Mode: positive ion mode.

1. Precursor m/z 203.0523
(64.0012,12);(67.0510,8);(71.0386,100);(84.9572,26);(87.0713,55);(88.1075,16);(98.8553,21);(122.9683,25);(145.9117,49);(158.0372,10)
Tentative composition C6H12NaO6+. Much of the strong signal is not assigned to this ion. tR 5.7 min.

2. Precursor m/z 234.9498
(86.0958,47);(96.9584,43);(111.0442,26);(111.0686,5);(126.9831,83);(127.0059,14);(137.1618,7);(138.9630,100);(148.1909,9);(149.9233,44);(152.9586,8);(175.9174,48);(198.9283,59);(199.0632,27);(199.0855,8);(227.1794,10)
Losses from the precursor: 2 H2O to 198.9283. tR 5.7 min.

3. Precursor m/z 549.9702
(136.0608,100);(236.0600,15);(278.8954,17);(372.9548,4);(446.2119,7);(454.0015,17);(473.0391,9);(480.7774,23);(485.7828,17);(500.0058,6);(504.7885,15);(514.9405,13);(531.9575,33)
Tentative formulas, best first: C18H12BrF3N3O9+, score 0.32; C18H11Cl2FN3O12+, score 0.20. Losses from the precursor: H2O to 531.9575. tR 5.8 min.

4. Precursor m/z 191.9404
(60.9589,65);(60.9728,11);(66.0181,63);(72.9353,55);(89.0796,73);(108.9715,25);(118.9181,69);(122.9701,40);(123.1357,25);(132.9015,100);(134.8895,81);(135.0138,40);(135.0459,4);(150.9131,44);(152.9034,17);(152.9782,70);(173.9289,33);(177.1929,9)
Reads as inorganic or metal-containing ion. tR 5.8 min.

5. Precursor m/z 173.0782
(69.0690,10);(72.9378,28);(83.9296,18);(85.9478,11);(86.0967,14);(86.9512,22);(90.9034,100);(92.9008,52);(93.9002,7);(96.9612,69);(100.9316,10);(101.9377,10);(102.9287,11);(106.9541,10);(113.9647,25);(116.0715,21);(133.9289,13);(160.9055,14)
Reads as inorganic or metal-containing ion. tR 5.8 min.

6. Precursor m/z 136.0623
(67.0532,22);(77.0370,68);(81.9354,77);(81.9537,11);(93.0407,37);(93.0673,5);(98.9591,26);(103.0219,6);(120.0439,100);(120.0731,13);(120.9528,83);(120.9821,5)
Tentative composition C5H6N5+. This scan alone may not settle the call. Much of the strong signal is not assigned to this ion. tR 5.8 min.

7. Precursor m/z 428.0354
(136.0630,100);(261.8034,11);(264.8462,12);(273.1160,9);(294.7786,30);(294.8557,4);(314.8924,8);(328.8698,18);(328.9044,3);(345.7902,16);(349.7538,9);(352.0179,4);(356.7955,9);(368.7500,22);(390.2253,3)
Tentatively Adenosine 3',5'-diphosphate, Nc1ncnc2c1ncn2C1OC(COP(=O)(O)O)C(OP(=O)(O)O)C1O or a related isomer (C10H15N5O10P2, [M+H]+). Much of the strong signal is not assigned to this ion. tR 5.9 min.

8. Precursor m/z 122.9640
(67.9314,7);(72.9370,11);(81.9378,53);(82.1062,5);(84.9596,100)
Reads as inorganic or metal-containing ion. tR 6.0 min.

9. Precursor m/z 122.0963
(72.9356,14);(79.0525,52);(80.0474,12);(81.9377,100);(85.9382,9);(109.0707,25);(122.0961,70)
Tentative composition C8H12N+. This scan alone may not settle the call. Much of the strong signal is not assigned to this ion. tR 6.0 min.

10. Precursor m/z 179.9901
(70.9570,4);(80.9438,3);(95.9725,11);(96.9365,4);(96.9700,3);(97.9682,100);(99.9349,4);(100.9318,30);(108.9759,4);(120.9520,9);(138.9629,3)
Reads as inorganic or metal-containing ion. tR 6.0 min.

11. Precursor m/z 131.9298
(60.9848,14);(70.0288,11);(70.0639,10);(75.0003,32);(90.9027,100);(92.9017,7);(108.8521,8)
Reads as inorganic or metal-containing ion. tR 6.0 min.

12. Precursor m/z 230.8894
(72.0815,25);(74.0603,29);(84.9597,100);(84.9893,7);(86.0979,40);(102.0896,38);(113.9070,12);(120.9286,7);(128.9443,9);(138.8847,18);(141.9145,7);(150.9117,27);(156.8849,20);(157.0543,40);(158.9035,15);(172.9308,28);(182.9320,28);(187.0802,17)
Unknown. tR 6.0 min.

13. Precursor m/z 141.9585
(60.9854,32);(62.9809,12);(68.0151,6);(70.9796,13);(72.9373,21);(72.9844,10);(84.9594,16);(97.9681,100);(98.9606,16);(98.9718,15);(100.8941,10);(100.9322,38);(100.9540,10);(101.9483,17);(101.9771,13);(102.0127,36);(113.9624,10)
Reads as inorganic or metal-containing ion. tR 6.0 min.

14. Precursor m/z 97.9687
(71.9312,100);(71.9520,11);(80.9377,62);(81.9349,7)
Reads as inorganic or metal-containing ion. tR 6.1 min.

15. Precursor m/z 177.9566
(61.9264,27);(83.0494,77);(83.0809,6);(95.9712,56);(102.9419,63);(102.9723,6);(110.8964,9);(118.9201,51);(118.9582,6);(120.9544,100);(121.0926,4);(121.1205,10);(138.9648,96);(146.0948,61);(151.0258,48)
Reads as inorganic or metal-containing ion. tR 6.1 min.

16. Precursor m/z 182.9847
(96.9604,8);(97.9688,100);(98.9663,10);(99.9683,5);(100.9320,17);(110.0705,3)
Reads as inorganic or metal-containing ion. tR 6.1 min.

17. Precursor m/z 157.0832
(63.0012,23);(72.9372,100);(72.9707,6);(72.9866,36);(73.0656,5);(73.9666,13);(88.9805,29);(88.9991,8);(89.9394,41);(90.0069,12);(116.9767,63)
Reads as inorganic or metal-containing ion. This scan alone may not settle the call. tR 6.1 min.

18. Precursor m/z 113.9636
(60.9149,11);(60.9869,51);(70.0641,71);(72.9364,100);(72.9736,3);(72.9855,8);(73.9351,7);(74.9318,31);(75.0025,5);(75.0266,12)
Reads as inorganic or metal-containing ion. tR 6.1 min.

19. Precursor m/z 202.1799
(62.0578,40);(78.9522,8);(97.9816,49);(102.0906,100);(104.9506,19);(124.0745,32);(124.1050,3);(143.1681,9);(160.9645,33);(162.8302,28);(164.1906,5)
Likely 4-Hydroxy-1-(2-hydroxyethyl)-2,2,6,6-tetramethylpiperidine, CC1(C)CC(O)CC(C)(C)N1CCO (C11H23NO2, [M+H]+). Much of the strong signal is not assigned to this ion. tR 6.1 min.

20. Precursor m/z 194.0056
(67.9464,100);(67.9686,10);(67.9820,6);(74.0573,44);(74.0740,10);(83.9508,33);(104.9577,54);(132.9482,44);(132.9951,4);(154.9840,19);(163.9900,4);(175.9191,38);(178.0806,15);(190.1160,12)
Reads as inorganic or metal-containing ion. tR 6.1 min.

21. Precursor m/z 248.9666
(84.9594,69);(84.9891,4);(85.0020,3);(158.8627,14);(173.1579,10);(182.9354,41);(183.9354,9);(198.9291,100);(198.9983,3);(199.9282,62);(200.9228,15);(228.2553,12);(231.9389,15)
Reads as inorganic or metal-containing ion. tR 6.2 min.

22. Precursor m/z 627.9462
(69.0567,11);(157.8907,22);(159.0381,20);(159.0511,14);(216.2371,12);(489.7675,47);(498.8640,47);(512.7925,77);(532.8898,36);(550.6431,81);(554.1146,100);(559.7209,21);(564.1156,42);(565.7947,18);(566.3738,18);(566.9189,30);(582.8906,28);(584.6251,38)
Reads as inorganic or metal-containing ion. tR 6.2 min.

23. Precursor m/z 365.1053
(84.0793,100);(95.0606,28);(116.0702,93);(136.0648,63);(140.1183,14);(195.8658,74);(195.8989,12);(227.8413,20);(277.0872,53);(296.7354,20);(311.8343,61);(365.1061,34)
Unknown. tR 6.2 min.

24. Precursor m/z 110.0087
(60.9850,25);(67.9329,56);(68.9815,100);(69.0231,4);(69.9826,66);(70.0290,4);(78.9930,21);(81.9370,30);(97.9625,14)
Reads as inorganic or metal-containing ion. tR 6.2 min.

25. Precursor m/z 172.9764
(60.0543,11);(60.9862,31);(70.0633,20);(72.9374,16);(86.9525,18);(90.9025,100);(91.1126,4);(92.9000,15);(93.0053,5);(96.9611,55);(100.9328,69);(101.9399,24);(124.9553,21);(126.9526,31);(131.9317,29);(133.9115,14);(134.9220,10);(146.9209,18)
Reads as inorganic or metal-containing ion. tR 6.2 min.

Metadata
Species: Homo sapiens
Instrument: 6540 Q-TOF LC/MS
This injection: time: 16 h; treatment: unstimulated control; material: MAIT cells (CD161+ TCR Va7.2+), intracellular extract
Title: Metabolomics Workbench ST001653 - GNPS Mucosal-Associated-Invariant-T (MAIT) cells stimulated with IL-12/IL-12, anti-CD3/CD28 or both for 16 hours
